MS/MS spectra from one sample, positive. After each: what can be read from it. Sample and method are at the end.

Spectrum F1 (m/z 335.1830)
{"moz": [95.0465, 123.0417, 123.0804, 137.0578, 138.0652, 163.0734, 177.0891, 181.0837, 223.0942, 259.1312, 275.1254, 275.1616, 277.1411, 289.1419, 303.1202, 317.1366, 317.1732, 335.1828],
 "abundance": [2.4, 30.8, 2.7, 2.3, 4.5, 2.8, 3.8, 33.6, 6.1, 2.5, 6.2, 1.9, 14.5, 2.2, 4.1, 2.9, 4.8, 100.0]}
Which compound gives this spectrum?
C17H28NaO5+; most likely C17H28O5 as [M+Na]+. No structure assigned. This scan alone may not settle the call. (p = 0.83). Eluted at 446 s.
Possible structures for C17H28O5 [M+Na]+ (probability): Arteether, CCOC1OC2OC3(C)CCC4C(C)CCC(C1C)C24OO3 13% | CC(=O)CC1CC(C)CC2(CC(C)CC(C(O)C(C)=O)O2)O1 4% | CC=C(C)C1OC(=O)CC(O)CCC(C)(O)C(O)C=CC1C 4% | Neomethynolide, CC1CC(C)C(O)C(C)C(=O)OC(C(C)O)C(C)C=CC1=O 4% | Methynolide, CCC1OC(=O)C(C)C(O)C(C)CC(C)C(=O)C=CC1(C)O 3% | other 72%
Peak formulas, by exact mass: 95.0465 C4H8NaO+ | 123.0417 C5H8NaO2+ | 137.0578 C6H10NaO2+ | 163.0734 C8H12NaO2+ | 177.0891 C9H14NaO2+ | 181.0837 C8H14NaO3+ | 223.0942 C10H16NaO4+ | 259.1312 C14H20NaO3+ loss of C3H8O2 | 275.1254 C14H20NaO4+ loss of C3H8O | 275.1616 C15H24NaO3+ loss of C2H4O2 | 277.1411 C14H22NaO4+ loss of C3H6O | 289.1419 C15H22NaO4+ loss of C2H6O | 317.1732 C17H26NaO4+ loss of H2O | 335.1828 precursor

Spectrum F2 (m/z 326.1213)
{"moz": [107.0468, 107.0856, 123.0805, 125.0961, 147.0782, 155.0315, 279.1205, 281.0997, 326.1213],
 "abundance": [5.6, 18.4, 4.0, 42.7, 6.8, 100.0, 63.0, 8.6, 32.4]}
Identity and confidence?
C13H21NNaO7+; most likely C13H21NO7 as [M+Na]+. No structure assigned. (p = 0.84). Eluted at 447 s.
Peak formulas, by exact mass: 107.0468 C5H8NaO+ | 107.0856 C8H11+ | 125.0961 C8H13O+ | 147.0782 C8H12NaO+ | 155.0315 C5H8NaO4+ | 281.0997 C12H18NaO6+ loss of CH3NO | 326.1213 precursor

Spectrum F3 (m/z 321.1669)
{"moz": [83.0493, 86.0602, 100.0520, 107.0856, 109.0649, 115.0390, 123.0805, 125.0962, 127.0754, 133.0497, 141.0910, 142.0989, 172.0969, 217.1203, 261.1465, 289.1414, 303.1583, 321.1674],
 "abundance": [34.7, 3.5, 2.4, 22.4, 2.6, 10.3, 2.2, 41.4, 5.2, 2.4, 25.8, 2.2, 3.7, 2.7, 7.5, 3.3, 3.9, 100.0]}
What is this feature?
Best ion formula, uncertain: C13H25N2O7+. Another ion of the same compound would help confirm this. (p = 0.71). Eluted at 447 s.
Peak formulas, by exact mass: 83.0493 C5H7O+ | 86.0602 C4H8NO+ | 107.0856 C8H11+ | 109.0649 C7H9O+ | 115.0390 C5H7O3+ | 125.0962 C8H13O+ | 127.0754 C7H11O2+ | 133.0497 C5H9O4+ | 141.0910 C8H13O2+ | 172.0969 C8H14NO3+ | 321.1674 precursor

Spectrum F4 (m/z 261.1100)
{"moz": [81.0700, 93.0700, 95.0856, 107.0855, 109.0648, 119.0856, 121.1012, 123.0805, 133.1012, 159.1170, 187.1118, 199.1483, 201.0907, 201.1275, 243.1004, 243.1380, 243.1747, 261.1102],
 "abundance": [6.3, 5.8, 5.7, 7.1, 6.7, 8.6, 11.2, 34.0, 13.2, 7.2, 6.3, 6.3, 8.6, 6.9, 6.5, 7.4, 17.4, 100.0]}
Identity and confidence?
C13H18NaO4+; most likely C13H18O4 as [M+Na]+. No structure assigned. This scan alone may not settle the call. (p = 0.82). Eluted at 447 s.
Peak formulas, by exact mass: 81.0700 C6H9+ | 93.0700 C7H9+ | 95.0856 C7H11+ | 107.0855 C8H11+ | 109.0648 C7H9O+ | 119.0856 C9H11+ | 133.1012 C10H13+ | 159.1170 C12H15+ | 187.1118 C13H15O+ loss of H3NaO3 | 201.0907 C13H13O2+ loss of H5NaO2 | 261.1102 precursor

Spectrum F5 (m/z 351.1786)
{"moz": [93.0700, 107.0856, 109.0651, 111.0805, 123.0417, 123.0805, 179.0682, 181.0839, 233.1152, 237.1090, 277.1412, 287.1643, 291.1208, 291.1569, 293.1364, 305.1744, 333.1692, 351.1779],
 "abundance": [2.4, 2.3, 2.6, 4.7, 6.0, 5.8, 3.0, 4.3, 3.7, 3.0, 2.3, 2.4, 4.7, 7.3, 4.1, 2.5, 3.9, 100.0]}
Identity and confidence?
Best ion formula, uncertain: C17H28NaO6+. (p = 0.75). Eluted at 449 s.
Peak formulas, by exact mass: 93.0700 C7H9+ | 107.0856 C8H11+ | 109.0651 C7H9O+ | 111.0805 C7H11O+ | 123.0417 C5H8NaO2+ | 179.0682 C8H12NaO3+ | 181.0839 C8H14NaO3+ | 233.1152 C12H18NaO3+ | 237.1090 C11H18NaO4+ | 277.1412 C14H22NaO4+ loss of C3H6O2 | 291.1208 C14H20NaO5+ loss of C3H8O | 291.1569 C15H24NaO4+ loss of C2H4O2 | 293.1364 C14H22NaO5+ loss of C3H6O | 351.1779 precursor

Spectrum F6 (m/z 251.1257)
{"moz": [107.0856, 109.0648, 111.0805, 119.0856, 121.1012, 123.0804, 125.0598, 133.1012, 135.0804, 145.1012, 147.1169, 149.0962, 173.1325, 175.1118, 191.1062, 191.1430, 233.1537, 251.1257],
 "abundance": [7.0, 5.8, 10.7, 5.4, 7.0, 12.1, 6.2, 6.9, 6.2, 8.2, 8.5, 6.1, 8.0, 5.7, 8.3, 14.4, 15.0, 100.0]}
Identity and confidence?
C12H20NaO4+; most likely C12H20O4 as [M+Na]+. No structure assigned. (p = 0.86). Eluted at 449 s.
Peak formulas, by exact mass: 107.0856 C8H11+ | 109.0648 C7H9O+ | 111.0805 C7H11O+ | 119.0856 C9H11+ | 125.0598 C7H9O2+ | 133.1012 C10H13+ | 135.0804 C9H11O+ | 145.1012 C11H13+ | 147.1169 C11H15+ | 149.0962 C10H13O+ | 175.1118 C12H15O+ loss of H5NaO3 | 191.1062 C12H15O2+ loss of H5NaO2 | 251.1257 precursor

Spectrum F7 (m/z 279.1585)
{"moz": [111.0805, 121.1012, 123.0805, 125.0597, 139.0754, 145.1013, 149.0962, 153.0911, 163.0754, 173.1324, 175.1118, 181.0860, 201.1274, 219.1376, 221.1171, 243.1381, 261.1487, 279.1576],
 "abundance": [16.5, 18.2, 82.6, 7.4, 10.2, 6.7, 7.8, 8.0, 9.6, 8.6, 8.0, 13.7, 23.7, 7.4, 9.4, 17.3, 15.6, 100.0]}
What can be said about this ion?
Best ion formula, uncertain: C16H23O4+. This scan alone may not settle the call. (p = 0.74). Eluted at 449 s.
Peak formulas, by exact mass: 111.0805 C7H11O+ | 125.0597 C7H9O2+ | 139.0754 C8H11O2+ | 145.1013 C11H13+ | 149.0962 C10H13O+ | 153.0911 C9H13O2+ | 163.0754 C10H11O2+ | 173.1324 C13H17+ | 175.1118 C12H15O+ | 181.0860 C10H13O3+ loss of C6H10O | 201.1274 C14H17O+ loss of C2H6O3 | 219.1376 C14H19O2+ loss of C2H4O2 | 221.1171 C13H17O3+ loss of C3H6O | 243.1381 C16H19O2+ loss of 2 H2O | 261.1487 C16H21O3+ loss of H2O | 279.1576 precursor

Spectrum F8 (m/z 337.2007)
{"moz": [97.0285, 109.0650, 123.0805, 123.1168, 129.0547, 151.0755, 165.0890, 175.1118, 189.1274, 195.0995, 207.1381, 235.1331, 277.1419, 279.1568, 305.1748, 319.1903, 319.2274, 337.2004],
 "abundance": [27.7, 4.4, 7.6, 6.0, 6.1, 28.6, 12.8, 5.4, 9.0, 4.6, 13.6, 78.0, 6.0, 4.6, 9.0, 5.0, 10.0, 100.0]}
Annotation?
C19H29O5+; most likely C19H28O5 as [M+H]+. No structure assigned. (p = 0.81). Eluted at 450 s.
Peak formulas, by exact mass: 97.0285 C5H5O2+ | 109.0650 C7H9O+ | 123.1168 C9H15+ | 129.0547 C6H9O3+ | 151.0755 C9H11O2+ | 175.1118 C12H15O+ | 189.1274 C13H17O+ | 207.1381 C13H19O2+ | 235.1331 C14H19O3+ | 305.1748 C18H25O4+ loss of CH4O | 319.1903 C19H27O4+ loss of H2O | 337.2004 precursor

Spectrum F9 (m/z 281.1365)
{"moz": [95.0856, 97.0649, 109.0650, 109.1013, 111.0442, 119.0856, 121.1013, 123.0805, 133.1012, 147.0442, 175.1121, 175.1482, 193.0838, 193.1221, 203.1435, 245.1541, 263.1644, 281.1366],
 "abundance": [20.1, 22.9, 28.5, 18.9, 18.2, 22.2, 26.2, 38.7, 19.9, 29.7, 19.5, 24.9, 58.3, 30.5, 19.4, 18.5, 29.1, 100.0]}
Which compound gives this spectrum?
Best ion formula, uncertain: C13H22NaO5+. Another ion of the same compound would help confirm this. (p = 0.64). Eluted at 455 s.
Peak formulas, by exact mass: 95.0856 C7H11+ | 97.0649 C6H9O+ | 109.0650 C7H9O+ | 109.1013 C8H13+ | 111.0442 C6H7O2+ | 119.0856 C9H11+ | 133.1012 C10H13+ | 147.0442 C9H7O2+ | 175.1121 C12H15O+ | 193.0838 C9H14NaO3+ loss of C4H8O2 | 193.1221 C12H17O2+ loss of CH5NaO3 | 281.1366 precursor

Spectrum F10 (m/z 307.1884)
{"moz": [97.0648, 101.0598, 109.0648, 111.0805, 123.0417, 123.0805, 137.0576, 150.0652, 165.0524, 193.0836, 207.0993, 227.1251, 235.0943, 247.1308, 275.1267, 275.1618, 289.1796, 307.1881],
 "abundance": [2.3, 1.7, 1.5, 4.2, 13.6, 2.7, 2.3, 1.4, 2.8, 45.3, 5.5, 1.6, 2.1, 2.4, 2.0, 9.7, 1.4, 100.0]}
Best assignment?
C16H28NaO4+; most likely C16H28O4 as [M+Na]+. No structure assigned. Another ion of the same compound would help confirm this. (p = 0.81). Eluted at 459 s.
Peak formulas, by exact mass: 97.0648 C6H9O+ | 111.0805 C7H11O+ | 123.0417 C5H8NaO2+ | 137.0576 C6H10NaO2+ | 165.0524 C7H10NaO3+ | 193.0836 C9H14NaO3+ | 207.0993 C10H16NaO3+ | 235.0943 C11H16NaO4+ loss of C5H12 | 247.1308 C13H20NaO3+ loss of C3H8O | 275.1618 C15H24NaO3+ loss of CH4O | 307.1881 precursor

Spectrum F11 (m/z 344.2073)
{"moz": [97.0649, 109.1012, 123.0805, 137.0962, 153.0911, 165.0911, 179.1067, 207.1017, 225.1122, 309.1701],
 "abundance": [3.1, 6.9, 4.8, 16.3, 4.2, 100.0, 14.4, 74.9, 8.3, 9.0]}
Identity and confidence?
Tentatively CC(=O)OC1C=C(CO)C(=O)C(OC(=O)CC(C)C)C1C(C)C or a related isomer (C17H26O6, [M+NH4]+). (p = 0.55). Eluted at 460 s.
Possible structures for C17H26O6 [M+NH4]+ (probability): CC(=O)OC1C=C(CO)C(=O)C(OC(=O)CC(C)C)C1C(C)C 15% | CCC(C)C(=O)OC1C=C(CO)C(=O)C(OC(C)=O)C1C(C)C 6% | other 79%
Peak formulas, by exact mass: 109.1012 C8H13+ | 137.0962 C9H13O+ | 153.0911 C9H13O2+ | 165.0911 C10H13O2+ | 179.1067 C11H15O2+ | 225.1122 C12H17O4+ | 309.1701 C17H25O5+ loss of H2O + NH3

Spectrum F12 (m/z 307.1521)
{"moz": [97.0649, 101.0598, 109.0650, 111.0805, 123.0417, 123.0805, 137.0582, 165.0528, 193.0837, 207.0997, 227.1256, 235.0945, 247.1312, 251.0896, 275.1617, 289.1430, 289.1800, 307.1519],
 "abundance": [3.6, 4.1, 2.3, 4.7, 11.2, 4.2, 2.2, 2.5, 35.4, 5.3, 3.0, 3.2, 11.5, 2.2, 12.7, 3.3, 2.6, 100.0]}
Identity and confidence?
C15H24NaO5+; most likely C15H24O5 as [M+Na]+. No structure assigned. (p = 0.78). Eluted at 461 s.
Peak formulas, by exact mass: 97.0649 C6H9O+ | 101.0598 C5H9O2+ | 109.0650 C7H9O+ | 111.0805 C7H11O+ | 123.0417 C5H8NaO2+ | 137.0582 C6H10NaO2+ | 165.0528 C7H10NaO3+ | 193.0837 C9H14NaO3+ | 207.0997 C10H16NaO3+ | 227.1256 C10H20NaO4+ loss of C5H4O | 235.0945 C11H16NaO4+ loss of C4H8O | 247.1312 C13H20NaO3+ loss of C2H4O2 | 251.0896 C11H16NaO5+ loss of C4H8 | 307.1519 precursor

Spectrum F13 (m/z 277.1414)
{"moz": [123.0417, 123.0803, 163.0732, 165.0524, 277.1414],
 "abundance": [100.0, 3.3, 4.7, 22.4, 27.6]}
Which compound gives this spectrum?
C14H22NaO4+; most likely C14H22O4 as [M+Na]+. No structure assigned. (p = 0.70). Eluted at 462 s.
Peak formulas, by exact mass: 123.0417 C5H8NaO2+ | 163.0732 C8H12NaO2+ | 165.0524 C7H10NaO3+ | 277.1414 precursor

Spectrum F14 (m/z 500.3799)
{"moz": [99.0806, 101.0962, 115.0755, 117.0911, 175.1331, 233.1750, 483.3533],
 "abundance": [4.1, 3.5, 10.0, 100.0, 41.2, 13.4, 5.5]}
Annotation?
[M+NH4]+ of C24H50O9, probably PPG (8), CC(O)COC(C)COC(C)COC(C)COC(C)COC(C)COC(C)COC(C)CO. (p = 0.77). Eluted at 464 s.
Possible structures for C24H50O9 [M+NH4]+ (probability): PPG (8), CC(O)COC(C)COC(C)COC(C)COC(C)COC(C)COC(C)COC(C)CO 77% | OCCCOCCCOCCCOCCCOCCCOCCCOCCCOCCCO 5% | CC(O)COC(C)COC(C)COC(C)COCC(C)OCC(C)OCC(C)OCC(C)O 4% | other 14%
Peak formulas, by exact mass: 99.0806 C6H11O+ | 115.0755 C6H11O2+ | 117.0911 C6H13O2+ | 175.1331 C9H19O3+ | 233.1750 C12H25O4+ | 483.3533 C24H51O9+ loss of NH3

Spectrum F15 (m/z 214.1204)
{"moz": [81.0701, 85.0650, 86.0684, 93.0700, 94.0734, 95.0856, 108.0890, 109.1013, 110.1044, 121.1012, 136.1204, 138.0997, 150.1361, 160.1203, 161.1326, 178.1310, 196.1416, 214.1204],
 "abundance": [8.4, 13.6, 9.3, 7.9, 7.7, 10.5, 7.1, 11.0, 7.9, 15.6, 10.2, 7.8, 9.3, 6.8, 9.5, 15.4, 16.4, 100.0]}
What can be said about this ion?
Composition C12H17NNaO+; not identified further. Another ion of the same compound would help confirm this. Eluted at 471 s.

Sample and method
Source given for the study: environmental samples
Acquired on: Q Exactive
Preparation in this study: DOM solid-phase extracted on PPL cartridges, eluted with methanol; LC-MS on Q Exactive.
Sample: material: seawater dissolved organic matter (PPL extract); extract: PPL solid-phase extraction, methanol; setting: water depth 2 m
Project: DOM - Patagonia Fjord
